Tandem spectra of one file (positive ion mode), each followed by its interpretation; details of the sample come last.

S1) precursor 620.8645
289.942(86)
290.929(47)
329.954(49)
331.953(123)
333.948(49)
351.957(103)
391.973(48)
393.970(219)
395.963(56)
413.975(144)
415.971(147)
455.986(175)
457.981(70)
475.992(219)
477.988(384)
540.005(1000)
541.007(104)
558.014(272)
Reads as inorganic or metal-containing ion. This scan alone may not settle the call. Elutes at 356 s.

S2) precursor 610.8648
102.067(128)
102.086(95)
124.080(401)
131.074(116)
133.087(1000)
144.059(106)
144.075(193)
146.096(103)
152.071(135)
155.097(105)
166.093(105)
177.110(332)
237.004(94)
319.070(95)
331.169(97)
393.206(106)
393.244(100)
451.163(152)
By mass alone: 152.071 C8H10NO2+, 146.096 C10H12N+. Elutes at 356 s.

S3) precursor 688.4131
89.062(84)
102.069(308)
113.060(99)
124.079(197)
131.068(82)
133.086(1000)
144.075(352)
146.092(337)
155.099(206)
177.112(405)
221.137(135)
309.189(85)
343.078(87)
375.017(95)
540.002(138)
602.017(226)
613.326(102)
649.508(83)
By mass alone: 144.075 C5H10N3O2+, 113.060 C6H9O2+. Elutes at 365 s.

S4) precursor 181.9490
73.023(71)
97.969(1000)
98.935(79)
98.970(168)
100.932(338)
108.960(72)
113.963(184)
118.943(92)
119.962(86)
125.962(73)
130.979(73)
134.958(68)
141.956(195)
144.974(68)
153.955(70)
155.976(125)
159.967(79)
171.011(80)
Reads as inorganic or metal-containing ion. This scan alone may not settle the call. Elutes at 990 s.

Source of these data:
Instrument: maXis
This injection: method: aqueous extract, maXis; run type: blank
Data set: Human dataset
